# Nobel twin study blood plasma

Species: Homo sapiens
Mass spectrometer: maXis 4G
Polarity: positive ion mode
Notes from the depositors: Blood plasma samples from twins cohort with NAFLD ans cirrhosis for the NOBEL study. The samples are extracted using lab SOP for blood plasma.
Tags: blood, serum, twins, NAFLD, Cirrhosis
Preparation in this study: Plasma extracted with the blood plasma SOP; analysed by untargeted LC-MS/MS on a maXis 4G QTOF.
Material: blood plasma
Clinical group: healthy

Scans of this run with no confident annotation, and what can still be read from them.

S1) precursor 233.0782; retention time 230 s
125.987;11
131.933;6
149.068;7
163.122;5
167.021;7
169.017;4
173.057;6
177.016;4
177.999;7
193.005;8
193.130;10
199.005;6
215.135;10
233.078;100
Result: Tentative composition C11H14NaO4+. Another ion of the same compound would help confirm this.

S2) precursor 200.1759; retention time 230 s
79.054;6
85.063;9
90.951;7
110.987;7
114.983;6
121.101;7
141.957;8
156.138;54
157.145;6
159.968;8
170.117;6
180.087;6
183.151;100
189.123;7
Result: The ion is C10H22N3O+. A better scan would help confirm this.

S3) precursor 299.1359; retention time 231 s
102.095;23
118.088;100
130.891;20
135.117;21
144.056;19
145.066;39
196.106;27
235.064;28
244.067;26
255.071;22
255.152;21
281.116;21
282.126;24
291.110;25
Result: By mass alone: 135.117 C10H15+. No formula scored well. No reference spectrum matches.

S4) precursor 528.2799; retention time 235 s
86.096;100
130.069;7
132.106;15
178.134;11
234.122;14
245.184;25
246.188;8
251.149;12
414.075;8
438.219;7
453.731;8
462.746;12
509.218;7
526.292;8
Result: Tentative composition C26H42NO10+.
Fragment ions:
- 251.149: C11H23O6+
- 178.134: C12H18O+•
- 86.096: C5H12N+

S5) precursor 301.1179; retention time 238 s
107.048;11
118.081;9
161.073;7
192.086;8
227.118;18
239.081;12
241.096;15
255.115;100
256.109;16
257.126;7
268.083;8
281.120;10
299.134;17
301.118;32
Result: The ion is C16H17N2O4+. A better scan would help confirm this.

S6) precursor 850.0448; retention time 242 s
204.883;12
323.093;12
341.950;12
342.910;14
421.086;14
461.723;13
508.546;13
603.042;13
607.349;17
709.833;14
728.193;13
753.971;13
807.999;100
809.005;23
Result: No formula scored well. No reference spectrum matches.

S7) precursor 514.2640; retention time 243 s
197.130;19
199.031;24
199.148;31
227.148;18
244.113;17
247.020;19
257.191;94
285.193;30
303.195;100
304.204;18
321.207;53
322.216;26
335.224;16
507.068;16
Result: Tentative composition C25H40NO10+. A better scan would help confirm this.

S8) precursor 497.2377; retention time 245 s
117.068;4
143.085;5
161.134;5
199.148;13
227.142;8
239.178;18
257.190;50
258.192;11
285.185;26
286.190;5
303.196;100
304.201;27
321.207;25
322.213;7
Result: Ion C25H37O10+, likely [M+H]+ of C25H36O10; structure open.
Fragment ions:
- 303.196: C19H27O3+
- 285.185: C19H25O2+
- 257.190: C18H25O+
- 227.142: C16H19O+
- 199.148: C15H19+
- 143.085: C11H11+

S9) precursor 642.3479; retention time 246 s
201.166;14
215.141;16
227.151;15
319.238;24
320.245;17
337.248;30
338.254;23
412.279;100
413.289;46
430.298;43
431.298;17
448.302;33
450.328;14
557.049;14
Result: Ion C32H52NO12+, likely [M+H]+ of C32H51NO12; structure open.

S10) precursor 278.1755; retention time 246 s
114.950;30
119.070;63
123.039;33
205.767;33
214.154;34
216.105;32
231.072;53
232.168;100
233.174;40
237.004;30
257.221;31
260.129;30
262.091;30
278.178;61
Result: The ion is C16H24NO3+. A better scan would help confirm this.

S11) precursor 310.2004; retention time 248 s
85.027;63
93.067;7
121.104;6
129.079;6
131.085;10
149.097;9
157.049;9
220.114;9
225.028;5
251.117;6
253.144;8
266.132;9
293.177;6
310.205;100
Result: By mass alone: 157.049 C7H9O4+, 131.085 C10H11+. No formula scored well. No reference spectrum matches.

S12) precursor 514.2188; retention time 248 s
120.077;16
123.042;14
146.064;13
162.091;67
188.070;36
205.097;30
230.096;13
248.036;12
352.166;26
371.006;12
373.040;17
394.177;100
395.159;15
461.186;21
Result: Tentative composition C26H32N3O8+. A better scan would help confirm this.
Fragment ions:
- 395.159: C22H23N2O5+
- 394.177: C24H26O5+•
- 352.166: C22H24O4+•
- 230.096: C17H12N+
- 205.097: C11H13N2O2+
- 188.070: C11H10NO2+
- 162.091: C10H12NO+
- 123.042: C5H5N3O+•
- 120.077: C3H10N3O2+

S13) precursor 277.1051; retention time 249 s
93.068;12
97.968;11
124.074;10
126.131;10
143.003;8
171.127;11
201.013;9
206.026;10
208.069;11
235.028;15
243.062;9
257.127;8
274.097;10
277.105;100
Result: No formula scored well. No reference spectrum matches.

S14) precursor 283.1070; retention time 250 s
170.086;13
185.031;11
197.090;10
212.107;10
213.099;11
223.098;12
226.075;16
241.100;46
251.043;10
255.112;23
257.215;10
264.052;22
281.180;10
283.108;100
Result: Tentative composition C16H15N2O3+. A better scan would help confirm this.

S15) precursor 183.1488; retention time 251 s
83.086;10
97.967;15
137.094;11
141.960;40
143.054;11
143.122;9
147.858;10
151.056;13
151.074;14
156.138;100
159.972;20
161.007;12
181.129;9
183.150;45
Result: The ion is C10H19N2O+. A better scan would help confirm this.

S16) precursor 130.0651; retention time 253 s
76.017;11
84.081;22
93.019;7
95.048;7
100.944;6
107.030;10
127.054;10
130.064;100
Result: Tentative composition C9H8N+. A better scan would help confirm this.

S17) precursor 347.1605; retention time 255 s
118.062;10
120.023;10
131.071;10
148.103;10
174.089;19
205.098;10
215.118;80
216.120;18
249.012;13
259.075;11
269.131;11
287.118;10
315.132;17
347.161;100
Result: Tentative composition C18H23N2O5+. A better scan would help confirm this.

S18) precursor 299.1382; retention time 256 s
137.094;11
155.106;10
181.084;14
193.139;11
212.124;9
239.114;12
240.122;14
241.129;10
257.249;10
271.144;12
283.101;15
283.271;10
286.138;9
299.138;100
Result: The ion is C17H19N2O3+. A better scan would help confirm this.

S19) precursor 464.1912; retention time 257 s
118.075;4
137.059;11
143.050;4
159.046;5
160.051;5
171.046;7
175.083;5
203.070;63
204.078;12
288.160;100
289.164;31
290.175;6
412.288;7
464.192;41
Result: The ion is C23H30NO9+.

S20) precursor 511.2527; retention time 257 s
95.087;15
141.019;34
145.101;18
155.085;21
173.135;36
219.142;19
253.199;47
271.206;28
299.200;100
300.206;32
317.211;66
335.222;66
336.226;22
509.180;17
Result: The ion is C26H39O10+. A better scan would help confirm this.

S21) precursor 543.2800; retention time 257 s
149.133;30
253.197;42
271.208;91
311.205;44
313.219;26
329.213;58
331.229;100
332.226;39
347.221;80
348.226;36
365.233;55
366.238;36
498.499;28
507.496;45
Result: The ion is C27H43O11+. A better scan would help confirm this.

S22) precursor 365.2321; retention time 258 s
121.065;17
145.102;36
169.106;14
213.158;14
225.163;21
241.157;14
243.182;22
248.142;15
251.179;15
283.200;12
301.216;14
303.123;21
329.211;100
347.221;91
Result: Ion C21H33O5+, likely [M+H]+ of C21H32O5; structure open.
Possible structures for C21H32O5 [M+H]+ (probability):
- Tetrahydrocortisone, CC12CCC(O)CC1CCC1C2C(=O)CC2(C)C1CCC2(O)C(=O)CO: 26%
- Tetrahydroaldosterone, CC12CCC(O)CC1CCC1C2C2CC3(C(O)O2)C(C(=O)CO)CCC13: 11%
- CC12CCC(=O)CC1CCC1C2C(=O)CC2(C)C1CCC2(O)C(O)CO: 4%
- none of these: 59%
Fragment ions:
- 347.221: C21H31O4+
- 329.211: C21H29O3+
- 301.216: C20H29O2+
- 251.179: C19H23+
- 121.065: C8H9O+

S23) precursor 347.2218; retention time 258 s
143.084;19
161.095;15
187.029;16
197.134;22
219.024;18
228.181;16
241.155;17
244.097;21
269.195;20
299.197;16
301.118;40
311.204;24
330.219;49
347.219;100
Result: Tentative composition C21H31O4+. Some main peaks are unassigned, so the spectrum may be mixed.

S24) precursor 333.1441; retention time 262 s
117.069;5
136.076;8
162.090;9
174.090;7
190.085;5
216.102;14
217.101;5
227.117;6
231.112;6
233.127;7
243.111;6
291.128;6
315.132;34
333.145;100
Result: Tentative composition C17H21N2O5+.
Fragment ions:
- 333.145: C17H21N2O5+ (precursor)
- 243.111: C14H15N2O2+
- 233.127: C13H17N2O2+
- 231.112: C13H15N2O2+
- 227.117: C14H15N2O+
- 216.102: C13H14NO2+
- 174.090: C11H12NO+
- 162.090: C10H12NO+
- 136.076: C8H10NO+
- 117.069: C9H9+

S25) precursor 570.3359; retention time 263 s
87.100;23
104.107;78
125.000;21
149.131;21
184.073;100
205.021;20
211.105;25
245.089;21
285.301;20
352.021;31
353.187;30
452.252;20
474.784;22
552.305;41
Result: By mass alone: 104.107 C5H14NO+. Possible markers: 104.107 (choline). No formula scored well. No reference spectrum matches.

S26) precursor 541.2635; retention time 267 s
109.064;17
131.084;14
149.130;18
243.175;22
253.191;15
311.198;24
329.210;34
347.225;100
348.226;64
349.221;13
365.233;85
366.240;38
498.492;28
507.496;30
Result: Tentative composition C27H41O11+.

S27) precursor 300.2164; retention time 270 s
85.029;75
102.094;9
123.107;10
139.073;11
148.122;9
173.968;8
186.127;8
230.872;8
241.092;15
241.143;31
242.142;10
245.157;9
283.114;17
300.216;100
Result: Tentative composition C16H30NO4+.
Fragment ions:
- 300.216: C16H30NO4+ (precursor)
- 241.143: C13H21O4+
- 186.127: C13H16N+
- 85.029: C4H5O2+

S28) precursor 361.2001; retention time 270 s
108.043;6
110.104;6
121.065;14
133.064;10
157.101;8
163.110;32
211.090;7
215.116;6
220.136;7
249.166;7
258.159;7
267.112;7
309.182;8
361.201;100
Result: The ion is C21H29O5+. A better scan would help confirm this.

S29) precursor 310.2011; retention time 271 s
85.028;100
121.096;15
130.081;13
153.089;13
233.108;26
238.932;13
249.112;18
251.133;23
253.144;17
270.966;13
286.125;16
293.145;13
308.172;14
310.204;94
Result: By mass alone: 85.028 C4H5O2+. Ranked ion formulas (unconfirmed): C17H28NO4+, score 0.09. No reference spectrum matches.
